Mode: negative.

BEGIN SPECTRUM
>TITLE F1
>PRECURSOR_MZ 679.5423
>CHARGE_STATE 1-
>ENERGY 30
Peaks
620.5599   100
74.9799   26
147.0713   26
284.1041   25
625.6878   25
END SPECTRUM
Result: Likely inorganic or metal-containing ion. Observed at 16.2 min.

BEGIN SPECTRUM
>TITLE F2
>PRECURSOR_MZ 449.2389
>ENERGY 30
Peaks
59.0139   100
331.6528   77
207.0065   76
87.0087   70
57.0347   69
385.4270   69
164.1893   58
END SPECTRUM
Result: The ion is C21H37O10-. This ion alone may not settle the call. Some main peaks are unassigned, so the spectrum may be mixed. The spectrum may be mixed. Observed at 16.2 min.

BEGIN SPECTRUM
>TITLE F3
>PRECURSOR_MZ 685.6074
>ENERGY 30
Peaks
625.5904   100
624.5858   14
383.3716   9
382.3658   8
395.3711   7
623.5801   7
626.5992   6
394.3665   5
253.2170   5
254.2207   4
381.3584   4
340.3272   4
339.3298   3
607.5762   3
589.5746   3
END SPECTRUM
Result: Formula candidates: C40H81N2O6- (30% of fragment height). The spectrum may be mixed. Observed at 17.2 min.

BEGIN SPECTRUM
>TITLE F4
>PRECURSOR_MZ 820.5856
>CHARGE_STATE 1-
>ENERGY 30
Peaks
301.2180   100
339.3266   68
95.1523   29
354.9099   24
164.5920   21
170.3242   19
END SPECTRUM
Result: Likely the lipid PE 42:5 (C47H84NO8P, [M-H]-). Observed at 16.6 min.
Fragment ions: 339.3266 C22H43O2-; 301.2180 C20H29O2-

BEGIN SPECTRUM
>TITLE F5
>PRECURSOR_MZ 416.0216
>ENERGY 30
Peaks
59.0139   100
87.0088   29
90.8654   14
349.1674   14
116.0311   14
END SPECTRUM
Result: Formula candidates: C13H10N3O13- (58% of fragment height). The spectrum may be mixed. Observed at 17.3 min.

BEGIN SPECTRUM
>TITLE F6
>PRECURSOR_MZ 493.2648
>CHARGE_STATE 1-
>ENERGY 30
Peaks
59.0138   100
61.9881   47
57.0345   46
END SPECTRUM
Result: Tentative composition C23H41O11-. This ion alone may not settle the call. The spectrum may be mixed. Observed at 16.9 min.
Fragment ions: 59.0138 C2H3O2-; 57.0345 C3H5O-

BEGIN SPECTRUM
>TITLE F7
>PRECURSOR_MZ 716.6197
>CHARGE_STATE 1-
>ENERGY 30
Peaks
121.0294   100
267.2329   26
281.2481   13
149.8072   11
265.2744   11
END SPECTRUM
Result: Tentatively the lipid Cer 40:0;O4 (C40H81NO5, [M+CH3COO]-). What was isolated is the M+2 isotope of that ion. Observed at 17.7 min.

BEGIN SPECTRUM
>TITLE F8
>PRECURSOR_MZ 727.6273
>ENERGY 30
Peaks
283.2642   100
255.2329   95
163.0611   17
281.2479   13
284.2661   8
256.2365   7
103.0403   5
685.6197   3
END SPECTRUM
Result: Formula candidates: C44H87O5S- (70% of fragment height). The spectrum may be mixed. Observed at 17.3 min.

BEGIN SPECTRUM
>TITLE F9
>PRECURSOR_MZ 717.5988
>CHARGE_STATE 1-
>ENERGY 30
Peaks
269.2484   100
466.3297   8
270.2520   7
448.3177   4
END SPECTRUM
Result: Formula candidates: C40H81N2O8- (60% of fragment height). The spectrum may be mixed. Observed at 17.1 min.

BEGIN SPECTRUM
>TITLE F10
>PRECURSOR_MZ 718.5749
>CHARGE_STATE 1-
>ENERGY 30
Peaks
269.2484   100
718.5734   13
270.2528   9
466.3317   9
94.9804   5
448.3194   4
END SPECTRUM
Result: Likely the lipid PE O-35:0 (C40H82NO7P, [M-H]-). Observed at 17.3 min.
Fragment ions: 718.5734 C40H81NO7P- (precursor); 448.3194 C23H47NO5P-; 269.2484 C17H33O2-

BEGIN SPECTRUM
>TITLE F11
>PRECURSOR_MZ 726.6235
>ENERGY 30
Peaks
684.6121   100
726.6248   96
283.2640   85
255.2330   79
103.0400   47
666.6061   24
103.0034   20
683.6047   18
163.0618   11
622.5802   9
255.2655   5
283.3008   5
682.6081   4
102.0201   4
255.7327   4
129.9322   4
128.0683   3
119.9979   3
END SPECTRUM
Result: Not annotated. Observed at 17.2 min.

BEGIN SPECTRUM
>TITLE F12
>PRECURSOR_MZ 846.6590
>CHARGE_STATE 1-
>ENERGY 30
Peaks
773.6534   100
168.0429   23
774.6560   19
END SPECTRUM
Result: Tentative composition C47H93NO9P-. A better scan would help confirm this. Observed at 17.2 min.

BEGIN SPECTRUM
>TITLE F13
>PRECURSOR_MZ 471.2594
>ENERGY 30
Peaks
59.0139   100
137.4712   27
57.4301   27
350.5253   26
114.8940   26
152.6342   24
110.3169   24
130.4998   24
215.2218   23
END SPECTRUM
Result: Tentative composition C24H39O9-. This ion alone may not settle the call. Some main peaks are unassigned, so the spectrum may be mixed. The spectrum may be mixed. Observed at 16.0 min.

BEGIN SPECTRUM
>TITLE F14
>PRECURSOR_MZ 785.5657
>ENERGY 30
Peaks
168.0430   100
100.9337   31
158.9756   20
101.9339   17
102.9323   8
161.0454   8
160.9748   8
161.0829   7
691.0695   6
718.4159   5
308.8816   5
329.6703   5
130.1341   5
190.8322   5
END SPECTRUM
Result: No confident match or formula. Observed at 17.3 min.

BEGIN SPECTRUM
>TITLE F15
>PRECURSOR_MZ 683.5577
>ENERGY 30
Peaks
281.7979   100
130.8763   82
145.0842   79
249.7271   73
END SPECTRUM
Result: Likely inorganic or metal-containing ion. Observed at 16.1 min.

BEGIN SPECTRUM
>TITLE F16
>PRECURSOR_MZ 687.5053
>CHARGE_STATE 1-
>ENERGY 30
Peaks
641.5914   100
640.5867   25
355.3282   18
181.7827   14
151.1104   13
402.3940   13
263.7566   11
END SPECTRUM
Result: Likely inorganic or metal-containing ion. The spectrum may be mixed. Observed at 16.7 min.

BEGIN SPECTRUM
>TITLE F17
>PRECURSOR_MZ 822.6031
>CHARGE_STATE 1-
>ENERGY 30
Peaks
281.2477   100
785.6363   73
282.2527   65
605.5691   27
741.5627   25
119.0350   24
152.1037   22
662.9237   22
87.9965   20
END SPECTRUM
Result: Tentative composition C45H87ClNO9-. What was isolated is the M+2 isotope of that ion. Observed at 16.1 min.

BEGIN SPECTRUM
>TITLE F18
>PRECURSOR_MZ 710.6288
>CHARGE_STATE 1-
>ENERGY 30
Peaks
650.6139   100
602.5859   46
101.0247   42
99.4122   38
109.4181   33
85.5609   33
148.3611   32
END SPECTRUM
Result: Tentative composition C43H84NO6-. Observed at 16.6 min.

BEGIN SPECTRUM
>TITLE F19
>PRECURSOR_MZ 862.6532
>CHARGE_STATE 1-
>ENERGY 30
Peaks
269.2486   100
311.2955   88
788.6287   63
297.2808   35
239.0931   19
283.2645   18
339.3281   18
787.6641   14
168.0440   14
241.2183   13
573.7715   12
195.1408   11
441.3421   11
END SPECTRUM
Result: Likely formula C45H90NO8P ([M+CH3COO]-, ion C47H93NO10P-). Likely class: Glycerophospholipids. Observed at 17.2 min.
Fragment ions: 311.2955 C20H39O2-; 297.2808 C19H37O2-; 283.2645 C18H35O2-; 269.2486 C17H33O2-; 241.2183 C15H29O2-; 239.0931 C12H15O5-; 168.0440 C4H11NO4P-

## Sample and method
Mass spectrometer: Thermo Orbitrap ID-X Tribrid
Study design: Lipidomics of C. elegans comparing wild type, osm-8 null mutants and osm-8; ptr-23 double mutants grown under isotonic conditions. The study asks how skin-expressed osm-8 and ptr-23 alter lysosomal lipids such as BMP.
Method: negative mode lipidomics, C18
Run type: pooled QC
Sample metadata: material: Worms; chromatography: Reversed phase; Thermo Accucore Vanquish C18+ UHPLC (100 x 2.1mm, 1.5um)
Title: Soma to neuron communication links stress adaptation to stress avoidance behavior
